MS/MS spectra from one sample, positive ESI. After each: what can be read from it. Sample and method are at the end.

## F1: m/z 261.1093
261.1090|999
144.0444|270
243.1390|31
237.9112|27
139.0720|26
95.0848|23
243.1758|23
Ion formula C13H18NaO4+; adduct and structure open. Another ion of the same compound would help confirm this. RT = 210 s

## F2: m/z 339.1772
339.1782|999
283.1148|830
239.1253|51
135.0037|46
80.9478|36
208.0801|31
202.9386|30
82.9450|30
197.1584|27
Best ion formula, uncertain: C16H28NaO6+. (p = 0.89). RT = 209 s.
Fragment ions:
239.1253 = C11H20NaO4+
283.1148 = C12H20NaO6+
339.1782 = C16H28NaO6+ precursor
Possible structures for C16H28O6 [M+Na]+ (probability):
0.09 C#CCOCCOCCOCCOCCC(=O)OC(C)(C)C
0.05 CC1OC(OCCCC=CC(=O)OC(C)(C)C)C(O)CC1O
0.86 not listed

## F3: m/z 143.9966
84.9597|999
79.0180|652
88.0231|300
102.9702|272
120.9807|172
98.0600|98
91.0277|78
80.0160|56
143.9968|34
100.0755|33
Probably not a sample metabolite as such: calcium adduct ion, CaC3H6NO3+. (p = 0.58). RT = 213 s

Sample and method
Organism: Homo sapiens
Mass spectrometer: Q Exactive
This injection: extract: methanol-water (1:1); method: C18 reverse phase, ESI positive, Q Exactive; material: tooth powder; clinical group: no disease reported
Study: phase2 1000 teeth
